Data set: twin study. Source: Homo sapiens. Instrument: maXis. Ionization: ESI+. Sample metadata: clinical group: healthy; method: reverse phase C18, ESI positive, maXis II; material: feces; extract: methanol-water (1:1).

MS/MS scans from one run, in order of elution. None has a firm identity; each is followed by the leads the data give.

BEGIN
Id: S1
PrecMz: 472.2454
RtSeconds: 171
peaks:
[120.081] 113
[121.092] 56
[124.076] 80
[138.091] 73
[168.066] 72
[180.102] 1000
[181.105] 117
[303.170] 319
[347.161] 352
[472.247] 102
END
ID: Small ions: 168.066 C8H10NO3+, 138.091 C8H12NO+, 120.081 C8H10N+.

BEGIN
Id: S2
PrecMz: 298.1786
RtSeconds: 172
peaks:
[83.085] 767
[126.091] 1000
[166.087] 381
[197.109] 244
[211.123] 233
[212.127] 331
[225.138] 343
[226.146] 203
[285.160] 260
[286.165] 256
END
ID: Best ion formula, uncertain: C19H24NO2+. This scan alone may not settle the call. Much of the strong signal is not assigned to this ion.

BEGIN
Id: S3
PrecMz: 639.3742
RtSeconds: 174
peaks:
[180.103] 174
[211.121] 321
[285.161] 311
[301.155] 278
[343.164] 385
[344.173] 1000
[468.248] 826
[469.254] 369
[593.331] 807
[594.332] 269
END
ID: Likely formula C35H50N4O7 ([M+H]+, ion C35H51N4O7+). Class: Tetrapyrroles and derivatives. Confidence 0.87.
Assigned peaks: 211.121 C14H15N2+; 301.155 C17H21N2O3+; 343.164 C19H23N2O4+; 344.173 C22H22N3O+; 468.248 C26H34N3O5+; 593.331 C33H45N4O6+

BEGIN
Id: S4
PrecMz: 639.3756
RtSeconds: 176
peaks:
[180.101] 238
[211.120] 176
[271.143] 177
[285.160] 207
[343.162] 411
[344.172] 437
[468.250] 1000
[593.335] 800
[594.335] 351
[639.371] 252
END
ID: Likely formula C35H50N4O7 ([M+H]+, ion C35H51N4O7+). This scan alone may not settle the call. Confidence 0.87.
Assigned peaks: 180.101 C10H14NO2+; 211.120 C11H17NO3+•; 271.143 C16H19N2O2+; 343.162 C19H23N2O4+; 344.172 C19H24N2O4+•; 468.250 C26H34N3O5+; 594.335 C33H46N4O6+•; 639.371 C35H51N4O7+ precursor

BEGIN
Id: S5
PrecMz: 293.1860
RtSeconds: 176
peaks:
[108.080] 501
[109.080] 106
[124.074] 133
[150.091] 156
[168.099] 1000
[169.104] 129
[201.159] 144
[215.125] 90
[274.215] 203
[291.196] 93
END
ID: Best ion formula, uncertain: C16H25N2O3+. Possibly formed in the source.

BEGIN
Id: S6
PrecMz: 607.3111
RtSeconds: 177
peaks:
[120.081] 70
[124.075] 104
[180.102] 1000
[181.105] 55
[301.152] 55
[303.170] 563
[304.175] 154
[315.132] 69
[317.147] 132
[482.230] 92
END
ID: Likely formula C33H42N4O7 ([M+H]+, ion C33H43N4O7+). Confidence 0.87.
Assigned peaks: 120.081 C8H10N+; 124.075 C7H10NO+; 180.102 C10H14NO2+; 301.152 C17H21N2O3+; 303.170 C17H23N2O3+; 315.132 C17H19N2O4+; 317.147 C17H21N2O4+; 482.230 C31H32NO4+

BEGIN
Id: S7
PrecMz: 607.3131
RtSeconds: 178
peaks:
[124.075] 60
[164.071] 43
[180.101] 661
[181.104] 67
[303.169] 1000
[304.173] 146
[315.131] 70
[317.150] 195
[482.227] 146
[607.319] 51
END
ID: Likely formula C33H42N4O7 ([M+H]+, ion C33H43N4O7+). Class: Tetrapyrroles and derivatives. Confidence 0.87.
Assigned peaks: 124.075 C7H10NO+; 164.071 C9H10NO2+; 180.101 C10H14NO2+; 303.169 C17H23N2O3+; 315.131 C17H19N2O4+; 317.150 C17H21N2O4+; 482.227 C26H32N3O6+

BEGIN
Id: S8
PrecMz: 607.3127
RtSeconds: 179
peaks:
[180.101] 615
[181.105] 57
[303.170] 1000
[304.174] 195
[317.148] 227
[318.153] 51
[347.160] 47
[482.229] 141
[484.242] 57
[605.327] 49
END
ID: Likely formula C33H42N4O7 ([M+H]+, ion C33H43N4O7+). Confidence 0.85.
Assigned peaks: 180.101 C10H14NO2+; 303.170 C17H23N2O3+; 317.148 C17H21N2O4+; 347.160 C18H23N2O5+; 484.242 C26H34N3O6+

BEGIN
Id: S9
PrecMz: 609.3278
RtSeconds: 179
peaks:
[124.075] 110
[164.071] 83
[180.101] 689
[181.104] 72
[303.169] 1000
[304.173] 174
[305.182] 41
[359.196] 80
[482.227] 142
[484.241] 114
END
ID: Likely formula C33H44N4O7 ([M+H]+, ion C33H45N4O7+). Class: Tetrapyrroles and derivatives. Confidence 0.83.
Possible structures for C33H44N4O7 [M+H]+ (probability): CCC1=C(C)C(Cc2[nH]c(Cc3[nH]c(CC4NC(=O)C(C)=C4CCO)c(C)c3CCC(=O)O)c(CCC(=O)O)c2C)NC1=O 30%; CC=C1C(=O)NC(Cc2[nH]c(Cc3[nH]c(=CC4NC(=O)C(C)C4CC)c(=CO)c3CCC(=O)O)c(CCC(=O)O)c2C)C1C 4%; CCC1C(=O)NC(Cc2[nH]c(Cc3[nH]c(C=C4NC(=O)C(C)C4CC)c(C)c3CCC(=O)O)c(CCC(=O)O)c2C)C1=CO 4%; other 62%
Assigned peaks: 124.075 C7H10NO+; 180.101 C10H14NO2+; 303.169 C17H23N2O3+; 359.196 C20H27N2O4+; 482.227 C26H32N3O6+; 484.241 C26H34N3O6+

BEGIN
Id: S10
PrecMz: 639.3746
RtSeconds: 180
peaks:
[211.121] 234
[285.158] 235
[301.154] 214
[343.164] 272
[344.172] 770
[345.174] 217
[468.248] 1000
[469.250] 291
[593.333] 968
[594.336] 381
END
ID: Likely formula C35H50N4O7 ([M+H]+, ion C35H51N4O7+). Confidence 0.89.
Assigned peaks: 211.121 C14H15N2+; 285.158 C17H21N2O2+; 301.154 C17H21N2O3+; 343.164 C19H23N2O4+; 344.172 C19H24N2O4+•; 468.248 C26H34N3O5+; 593.333 C33H45N4O6+

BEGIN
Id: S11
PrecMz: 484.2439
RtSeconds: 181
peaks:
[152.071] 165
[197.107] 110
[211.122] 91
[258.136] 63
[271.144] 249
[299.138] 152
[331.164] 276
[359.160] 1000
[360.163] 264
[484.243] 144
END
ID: Best ion formula, uncertain: C26H34N3O6+. Confidence 0.66.
Assigned peaks: 197.107 C13H13N2+; 211.122 C14H15N2+; 271.144 C16H19N2O2+; 299.138 C17H19N2O3+; 331.164 C18H23N2O4+; 359.160 C19H23N2O5+; 484.243 C26H34N3O6+ precursor

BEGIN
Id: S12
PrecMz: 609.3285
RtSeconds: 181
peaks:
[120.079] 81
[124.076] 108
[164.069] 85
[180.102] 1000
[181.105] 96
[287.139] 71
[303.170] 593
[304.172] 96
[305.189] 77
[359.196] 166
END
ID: Likely formula C33H44N4O7 ([M+H]+, ion C33H45N4O7+). Confidence 0.83.
Possible structures for C33H44N4O7 [M+H]+ (probability): CCC1=C(C)C(Cc2[nH]c(Cc3[nH]c(CC4NC(=O)C(C)=C4CCO)c(C)c3CCC(=O)O)c(CCC(=O)O)c2C)NC1=O 30%; CC=C1C(=O)NC(Cc2[nH]c(Cc3[nH]c(=CC4NC(=O)C(C)C4CC)c(=CO)c3CCC(=O)O)c(CCC(=O)O)c2C)C1C 4%; CCC1C(=O)NC(Cc2[nH]c(Cc3[nH]c(C=C4NC(=O)C(C)C4CC)c(C)c3CCC(=O)O)c(CCC(=O)O)c2C)C1=CO 4%; other 62%
Assigned peaks: 124.076 C7H10NO+; 164.069 C9H10NO2+; 180.102 C10H14NO2+; 287.139 C16H19N2O3+; 303.170 C17H23N2O3+; 305.189 C22H25O+; 359.196 C20H27N2O4+

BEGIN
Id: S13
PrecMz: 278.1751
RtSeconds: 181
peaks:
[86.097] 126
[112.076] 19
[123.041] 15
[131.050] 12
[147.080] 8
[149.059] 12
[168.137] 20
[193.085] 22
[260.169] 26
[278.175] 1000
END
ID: [M+H]+ of C16H23NO3, probably O=C(CCCCc1ccc(O)c(O)c1)N1CCCCC1. Confidence 0.76.
Possible structures for C16H23NO3 [M+H]+ (probability): O=C(CCCCc1ccc(O)c(O)c1)N1CCCCC1 76%; other 24%
Assigned peaks: 86.097 C5H12N+ from *N1CCCCC1; 112.076 C6H10NO+ from *C(=O)N1CCCCC1; 147.080 C10H11O+; 149.059 C9H9O2+; 168.137 C10H18NO+ from *CCCCC(=O)N1CCCCC1; 193.085 C11H13O3+ from *C(=O)CCCCc1ccc(O)c(O)c1; 278.175 C16H24NO3+ precursor

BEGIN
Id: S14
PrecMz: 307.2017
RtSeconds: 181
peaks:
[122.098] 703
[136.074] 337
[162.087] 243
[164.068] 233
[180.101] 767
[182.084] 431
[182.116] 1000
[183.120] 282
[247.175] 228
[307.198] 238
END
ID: Best ion formula, uncertain: C17H27N2O3+. Much of the strong signal is not assigned to this ion.

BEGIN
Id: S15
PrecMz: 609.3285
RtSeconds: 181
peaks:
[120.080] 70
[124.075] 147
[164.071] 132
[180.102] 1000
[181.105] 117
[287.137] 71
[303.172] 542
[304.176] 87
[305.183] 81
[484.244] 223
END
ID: Likely formula C33H44N4O7 ([M+H]+, ion C33H45N4O7+). Confidence 0.84.
Possible structures for C33H44N4O7 [M+H]+ (probability): CCC1=C(C)C(Cc2[nH]c(Cc3[nH]c(CC4NC(=O)C(C)=C4CCO)c(C)c3CCC(=O)O)c(CCC(=O)O)c2C)NC1=O 30%; CC=C1C(=O)NC(Cc2[nH]c(Cc3[nH]c(=CC4NC(=O)C(C)C4CC)c(=CO)c3CCC(=O)O)c(CCC(=O)O)c2C)C1C 4%; CCC1C(=O)NC(Cc2[nH]c(Cc3[nH]c(C=C4NC(=O)C(C)C4CC)c(C)c3CCC(=O)O)c(CCC(=O)O)c2C)C1=CO 4%; other 62%
Assigned peaks: 120.080 C8H10N+; 124.075 C7H10NO+; 164.071 C9H10NO2+; 180.102 C10H14NO2+; 287.137 C16H19N2O3+; 305.183 C17H25N2O3+

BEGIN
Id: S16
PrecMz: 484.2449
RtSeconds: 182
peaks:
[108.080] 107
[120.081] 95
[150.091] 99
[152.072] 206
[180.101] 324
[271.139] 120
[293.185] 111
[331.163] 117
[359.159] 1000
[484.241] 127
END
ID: Small ions: 150.091 C9H12NO+, 120.081 C8H10N+, 108.080 C7H10N+.

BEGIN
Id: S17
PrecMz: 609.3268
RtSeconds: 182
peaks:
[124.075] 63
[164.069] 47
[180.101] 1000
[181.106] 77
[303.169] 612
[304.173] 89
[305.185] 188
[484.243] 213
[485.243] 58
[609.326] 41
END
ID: Likely formula C33H44N4O7 ([M+H]+, ion C33H45N4O7+). Confidence 0.85.
Possible structures for C33H44N4O7 [M+H]+ (probability): CCC1=C(C)C(Cc2[nH]c(Cc3[nH]c(CC4NC(=O)C(C)=C4CCO)c(C)c3CCC(=O)O)c(CCC(=O)O)c2C)NC1=O 30%; CC=C1C(=O)NC(Cc2[nH]c(Cc3[nH]c(=CC4NC(=O)C(C)C4CC)c(=CO)c3CCC(=O)O)c(CCC(=O)O)c2C)C1C 4%; CCC1C(=O)NC(Cc2[nH]c(Cc3[nH]c(C=C4NC(=O)C(C)C4CC)c(C)c3CCC(=O)O)c(CCC(=O)O)c2C)C1=CO 4%; other 62%
Assigned peaks: 124.075 C7H10NO+; 164.069 C9H10NO2+; 180.101 C10H14NO2+; 303.169 C17H23N2O3+; 305.185 C17H25N2O3+; 485.243 C30H33N2O4+; 609.326 C33H45N4O7+ precursor

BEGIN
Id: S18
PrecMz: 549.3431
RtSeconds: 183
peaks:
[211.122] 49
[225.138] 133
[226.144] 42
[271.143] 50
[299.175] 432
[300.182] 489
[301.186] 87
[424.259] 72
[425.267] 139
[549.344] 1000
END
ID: Likely formula C32H44N4O4 ([M+H]+, ion C32H45N4O4+). This scan alone may not settle the call. Confidence 0.88.
Assigned peaks: 211.122 C14H15N2+; 225.138 C15H17N2+; 271.143 C16H19N2O2+; 299.175 C18H23N2O2+; 300.182 C18H24N2O2+•; 425.267 C27H37O4+; 549.344 C32H45N4O4+ precursor

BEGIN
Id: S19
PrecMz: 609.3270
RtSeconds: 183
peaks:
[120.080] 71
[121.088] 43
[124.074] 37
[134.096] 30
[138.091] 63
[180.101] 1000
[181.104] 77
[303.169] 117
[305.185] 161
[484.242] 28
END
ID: Best ion formula, uncertain: C33H45N4O7+. This scan alone may not settle the call. Confidence 0.85.
Assigned peaks: 120.080 C8H10N+; 138.091 C8H12NO+; 180.101 C10H14NO2+; 303.169 C17H23N2O3+; 305.185 C17H25N2O3+

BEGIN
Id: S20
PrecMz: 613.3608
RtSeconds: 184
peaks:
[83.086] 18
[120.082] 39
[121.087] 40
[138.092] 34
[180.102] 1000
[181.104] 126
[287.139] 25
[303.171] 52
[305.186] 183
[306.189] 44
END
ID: Best ion formula, uncertain: C33H49N4O7+. Confidence 0.70.
Assigned peaks: 180.102 C10H14NO2+; 305.186 C17H25N2O3+

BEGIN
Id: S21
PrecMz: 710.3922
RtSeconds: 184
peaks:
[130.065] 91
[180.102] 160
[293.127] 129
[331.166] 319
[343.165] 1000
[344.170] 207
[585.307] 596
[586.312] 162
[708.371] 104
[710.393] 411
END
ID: Best ion formula, uncertain: C41H52N5O6+. Confidence 0.53.
Assigned peaks: 130.065 C9H8N+; 180.102 C10H14NO2+; 293.127 C18H17N2O2+; 343.165 C19H23N2O4+; 710.393 C41H52N5O6+ precursor

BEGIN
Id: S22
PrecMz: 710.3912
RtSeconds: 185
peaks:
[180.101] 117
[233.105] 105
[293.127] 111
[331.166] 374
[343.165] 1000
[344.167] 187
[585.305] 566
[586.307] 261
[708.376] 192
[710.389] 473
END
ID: Best ion formula, uncertain: C41H52N5O6+. Confidence 0.53.
Assigned peaks: 180.101 C10H14NO2+; 233.105 C13H15NO3+•; 293.127 C18H17N2O2+; 343.165 C19H23N2O4+; 585.305 C34H41N4O5+; 710.389 C41H52N5O6+ precursor

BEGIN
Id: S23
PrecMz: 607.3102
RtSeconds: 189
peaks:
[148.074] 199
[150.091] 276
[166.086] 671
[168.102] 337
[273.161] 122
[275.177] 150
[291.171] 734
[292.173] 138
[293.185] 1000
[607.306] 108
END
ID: Likely formula C33H42N4O7 ([M+H]+, ion C33H43N4O7+). Confidence 0.71.
Assigned peaks: 150.091 C9H12NO+; 166.086 C9H12NO2+; 168.102 C9H14NO2+; 275.177 C21H23+; 291.171 C16H23N2O3+; 293.185 C16H25N2O3+; 607.306 C33H43N4O7+ precursor

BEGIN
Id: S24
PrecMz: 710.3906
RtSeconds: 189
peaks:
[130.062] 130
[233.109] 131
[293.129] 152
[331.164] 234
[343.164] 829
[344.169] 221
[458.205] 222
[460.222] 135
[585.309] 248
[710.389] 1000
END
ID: Best ion formula, uncertain: C41H52N5O6+. Confidence 0.53.
Assigned peaks: 331.164 C18H23N2O4+; 343.164 C19H23N2O4+; 458.205 C27H28N3O4+; 460.222 C27H30N3O4+; 585.309 C39H41N2O3+; 710.389 C41H52N5O6+ precursor

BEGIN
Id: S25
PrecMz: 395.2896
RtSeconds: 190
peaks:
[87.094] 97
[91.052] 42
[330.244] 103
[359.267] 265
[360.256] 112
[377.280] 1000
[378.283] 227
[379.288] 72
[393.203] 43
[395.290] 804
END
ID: Likely formula C22H38N2O4 ([M+H]+, ion C22H39N2O4+). This scan alone may not settle the call. Confidence 0.73.
Assigned peaks: 359.267 C22H35N2O2+; 377.280 C22H37N2O3+; 395.290 C22H39N2O4+ precursor

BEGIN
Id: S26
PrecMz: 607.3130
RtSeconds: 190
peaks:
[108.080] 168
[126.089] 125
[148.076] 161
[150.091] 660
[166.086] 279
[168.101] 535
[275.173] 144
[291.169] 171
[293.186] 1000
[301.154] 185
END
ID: Likely formula C33H42N4O7 ([M+H]+, ion C33H43N4O7+). Confidence 0.72.
Assigned peaks: 108.080 C7H10N+; 148.076 C9H10NO+; 150.091 C9H12NO+; 166.086 C9H12NO2+; 168.101 C9H14NO2+; 275.173 C16H23N2O2+; 291.169 C16H23N2O3+; 293.186 C16H25N2O3+; 301.154 C17H21N2O3+

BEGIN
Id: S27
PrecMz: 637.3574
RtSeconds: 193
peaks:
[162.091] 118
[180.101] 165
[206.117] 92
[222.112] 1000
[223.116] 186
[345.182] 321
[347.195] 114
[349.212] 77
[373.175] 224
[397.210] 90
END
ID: Likely formula C35H48N4O7 ([M+H]+, ion C35H49N4O7+). Confidence 0.73.
Assigned peaks: 162.091 C10H12NO+; 180.101 C10H14NO2+; 206.117 C12H16NO2+; 222.112 C12H16NO3+; 347.195 C19H27N2O4+; 349.212 C19H29N2O4+; 373.175 C20H25N2O5+; 397.210 C23H29N2O4+

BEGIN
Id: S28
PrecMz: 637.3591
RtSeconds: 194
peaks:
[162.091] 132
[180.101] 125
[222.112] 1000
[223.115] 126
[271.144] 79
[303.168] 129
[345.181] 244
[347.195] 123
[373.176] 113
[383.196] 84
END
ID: Likely formula C35H48N4O7 ([M+H]+, ion C35H49N4O7+). Confidence 0.72.
Assigned peaks: 162.091 C10H12NO+; 180.101 C10H14NO2+; 222.112 C12H16NO3+; 271.144 C16H19N2O2+; 303.168 C17H23N2O3+; 347.195 C19H27N2O4+; 383.196 C22H27N2O4+

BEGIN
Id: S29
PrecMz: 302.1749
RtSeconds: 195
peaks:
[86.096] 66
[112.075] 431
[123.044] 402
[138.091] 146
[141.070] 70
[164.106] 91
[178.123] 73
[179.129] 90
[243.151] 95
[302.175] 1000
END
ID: Likely formula C18H23NO3 ([M+H]+, ion C18H24NO3+). Confidence 0.83.
Possible structures for C18H23NO3 [M+H]+ (probability): O=C(C=CC=CCCc1ccc(O)c(O)c1)N1CCCCC1 (in silico) 17%; other 83%
Assigned peaks: 86.096 C5H12N+; 112.075 C6H10NO+; 123.044 C7H7O2+; 138.091 C8H12NO+; 164.106 C10H14NO+; 179.129 C11H17NO+•; 302.175 C18H24NO3+ precursor

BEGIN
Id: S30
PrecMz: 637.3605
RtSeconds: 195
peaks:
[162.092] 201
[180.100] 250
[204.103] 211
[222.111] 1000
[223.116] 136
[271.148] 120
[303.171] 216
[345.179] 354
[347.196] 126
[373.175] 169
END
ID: Best ion formula, uncertain: C35H49N4O7+. This scan alone may not settle the call. Confidence 0.81.
Assigned peaks: 222.111 C12H16NO3+; 303.171 C17H23N2O3+; 345.179 C19H25N2O4+; 347.196 C19H27N2O4+; 373.175 C20H25N2O5+

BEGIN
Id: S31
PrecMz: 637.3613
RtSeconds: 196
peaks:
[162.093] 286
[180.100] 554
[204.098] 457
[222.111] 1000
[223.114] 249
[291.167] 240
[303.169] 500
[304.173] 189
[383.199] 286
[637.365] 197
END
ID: Best ion formula, uncertain: C35H49N4O7+. This scan alone may not settle the call. Confidence 0.79.
Assigned peaks: 180.100 C8H12N4O+•; 204.098 C7H14N3O4+; 222.111 C12H16NO3+; 303.169 C17H23N2O3+; 383.199 C27H27O2+

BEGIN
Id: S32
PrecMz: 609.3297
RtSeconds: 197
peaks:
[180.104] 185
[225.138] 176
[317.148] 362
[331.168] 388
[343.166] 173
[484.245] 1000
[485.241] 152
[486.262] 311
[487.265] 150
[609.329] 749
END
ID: Likely formula C33H44N4O7 ([M+H]+, ion C33H45N4O7+). This scan alone may not settle the call. Confidence 0.71.
Assigned peaks: 225.138 C15H17N2+; 317.148 C17H21N2O4+; 331.168 C23H23O2+; 343.166 C19H23N2O4+; 485.241 C30H33N2O4+; 486.262 C31H36NO4+; 609.329 C33H45N4O7+ precursor

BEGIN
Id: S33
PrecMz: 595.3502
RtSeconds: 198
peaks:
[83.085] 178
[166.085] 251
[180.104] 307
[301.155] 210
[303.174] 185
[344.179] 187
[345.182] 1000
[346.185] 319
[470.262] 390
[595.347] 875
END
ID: Small ions: 83.085 C6H11+.

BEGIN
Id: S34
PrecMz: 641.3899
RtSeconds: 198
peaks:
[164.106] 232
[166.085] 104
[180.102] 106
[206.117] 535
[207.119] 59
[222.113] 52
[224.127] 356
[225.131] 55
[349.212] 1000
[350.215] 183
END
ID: Likely formula C35H52N4O7 ([M+H]+, ion C35H53N4O7+). Class: Tetrapyrroles and derivatives. Confidence 0.75.
Assigned peaks: 164.106 C10H14NO+; 166.085 C9H12NO2+; 180.102 C10H14NO2+; 206.117 C12H16NO2+; 224.127 C12H18NO3+; 349.212 C19H29N2O4+
